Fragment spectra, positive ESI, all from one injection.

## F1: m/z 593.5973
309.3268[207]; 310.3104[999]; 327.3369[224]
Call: [M+H]+ of C38H76N2O2; a weak lead is CCCCCCCCCCCCCCCCCC(=O)NCCNC(=O)CCCCCCCCCCCCCCCCC or something close to it. Class: Fatty Acyls. Estimated probability 0.52. Retention 61.6 min.
Ranked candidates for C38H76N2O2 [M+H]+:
- CCCCCCCCCCCCCCCCCC(=O)NCCNC(=O)CCCCCCCCCCCCCCCCC, p=0.48
- other, p=0.52
Assigned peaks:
- 309.3268 C20H41N2+
- 310.3104 C20H40NO+
- 327.3369 C20H43N2O+

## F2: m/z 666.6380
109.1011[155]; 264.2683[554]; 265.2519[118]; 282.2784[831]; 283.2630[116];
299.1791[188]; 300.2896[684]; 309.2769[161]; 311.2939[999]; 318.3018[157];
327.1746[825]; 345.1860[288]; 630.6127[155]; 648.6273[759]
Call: Probably Cer 42:1;O3, C42H83NO4, as [M+H]+. Estimated probability 0.83. Retention 61.6 min.
Assigned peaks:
- 109.1011 C8H13+
- 264.2683 C18H34N+
- 265.2519 C18H33O+
- 282.2784 C18H36NO+
- 283.2630 C18H35O2+
- 300.2896 C18H38NO2+
- 311.2939 C20H39O2+
- 648.6273 C42H82NO3+

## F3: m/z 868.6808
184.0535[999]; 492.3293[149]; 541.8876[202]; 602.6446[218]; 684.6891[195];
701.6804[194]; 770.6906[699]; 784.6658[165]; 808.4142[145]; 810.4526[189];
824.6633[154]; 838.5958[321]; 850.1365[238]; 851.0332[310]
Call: Tentative composition C50H95NO8P+. A better scan would help confirm this. Retention 61.8 min.

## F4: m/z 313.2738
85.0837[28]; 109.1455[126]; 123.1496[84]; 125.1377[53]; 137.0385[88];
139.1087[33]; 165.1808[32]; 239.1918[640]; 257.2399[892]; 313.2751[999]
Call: The ion is C19H37O3+. A better scan would help confirm this. Some main peaks are unassigned, so the spectrum may be mixed. Retention 61.8 min.

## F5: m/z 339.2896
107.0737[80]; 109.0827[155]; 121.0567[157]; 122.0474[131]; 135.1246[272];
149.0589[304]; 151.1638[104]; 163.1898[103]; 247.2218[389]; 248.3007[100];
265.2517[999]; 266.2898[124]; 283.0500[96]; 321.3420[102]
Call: C21H39O3+; most likely C21H38O3 as [M+H]+. No structure assigned. Retention 62.1 min.

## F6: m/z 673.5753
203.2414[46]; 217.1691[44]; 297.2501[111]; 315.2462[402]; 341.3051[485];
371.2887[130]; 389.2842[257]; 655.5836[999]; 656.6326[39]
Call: Tentative composition C43H77O5+. Some main peaks are unassigned, so the spectrum may be mixed. Retention 62.1 min.

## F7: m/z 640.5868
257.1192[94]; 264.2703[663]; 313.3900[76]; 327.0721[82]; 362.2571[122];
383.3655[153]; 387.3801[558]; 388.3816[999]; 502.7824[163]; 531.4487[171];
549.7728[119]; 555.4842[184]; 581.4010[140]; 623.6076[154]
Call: Tentative composition C39H78NO5+. Retention 62.2 min.

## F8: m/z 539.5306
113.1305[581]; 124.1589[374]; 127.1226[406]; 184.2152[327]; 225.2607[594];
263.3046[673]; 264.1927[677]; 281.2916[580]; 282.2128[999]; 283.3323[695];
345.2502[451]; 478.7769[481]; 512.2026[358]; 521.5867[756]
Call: Low-mass fragments fit 127.1226 C7H15N2+. No confident formula. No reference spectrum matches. Retention 62.2 min.

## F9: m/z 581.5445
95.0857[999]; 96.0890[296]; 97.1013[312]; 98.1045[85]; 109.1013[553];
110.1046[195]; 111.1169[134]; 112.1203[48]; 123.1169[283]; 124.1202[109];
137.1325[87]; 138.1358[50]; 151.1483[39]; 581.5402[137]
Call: Low-mass fragments fit 137.1325 C10H17+, 123.1169 C9H15+, 111.1169 C8H15+, 109.1013 C8H13+, 97.1013 C7H13+, 95.0857 C7H11+. No confident formula. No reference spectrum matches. Retention 62.2 min.

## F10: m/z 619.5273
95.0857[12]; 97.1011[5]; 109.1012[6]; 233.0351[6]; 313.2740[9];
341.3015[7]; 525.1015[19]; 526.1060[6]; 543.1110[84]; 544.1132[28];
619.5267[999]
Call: The ion is C37H72NaO5+. Retention 62.2 min.

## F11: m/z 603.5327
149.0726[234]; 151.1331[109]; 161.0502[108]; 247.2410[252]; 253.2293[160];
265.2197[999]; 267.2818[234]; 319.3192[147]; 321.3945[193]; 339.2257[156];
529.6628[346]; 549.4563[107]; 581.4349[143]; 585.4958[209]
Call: Tentative composition C37H72NaO4+. This ion alone may not settle the call. Retention 62.3 min.

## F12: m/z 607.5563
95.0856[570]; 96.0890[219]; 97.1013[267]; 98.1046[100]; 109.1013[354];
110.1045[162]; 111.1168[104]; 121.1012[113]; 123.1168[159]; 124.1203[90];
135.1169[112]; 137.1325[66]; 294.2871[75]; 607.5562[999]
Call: Tentative composition C39H73O4+. Retention 62.4 min.

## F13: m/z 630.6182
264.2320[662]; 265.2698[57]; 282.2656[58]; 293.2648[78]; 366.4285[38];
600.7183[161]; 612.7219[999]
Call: The ion is C42H80NO2+. A better scan would help confirm this. Some main peaks are unassigned, so the spectrum may be mixed. Retention 62.6 min.

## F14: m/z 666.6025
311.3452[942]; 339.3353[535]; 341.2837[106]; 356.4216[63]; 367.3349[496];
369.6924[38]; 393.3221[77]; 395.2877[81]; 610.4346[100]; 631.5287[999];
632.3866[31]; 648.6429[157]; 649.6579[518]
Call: The ion is C41H80NO5+. A better scan would help confirm this. Some main peaks are unassigned, so the spectrum may be mixed. Retention 62.6 min.

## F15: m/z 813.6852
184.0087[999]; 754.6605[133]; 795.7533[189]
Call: Tentative composition C47H94N2O6P+. A better scan would help confirm this. Retention 62.7 min.

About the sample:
Source: Homo sapiens
Acquired on: LTQ Orbitrap Velos
Extract: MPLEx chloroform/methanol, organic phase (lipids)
Strain: Calu-3
Treatment: mock infection
Method: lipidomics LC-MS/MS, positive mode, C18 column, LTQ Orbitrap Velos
Time: 36 h
Material: cultured lung cells, lipid extract
Data set: Human Calu-3 cell lipidome response to H1N1
Tags: omics, lipidomics, H7N9
Repository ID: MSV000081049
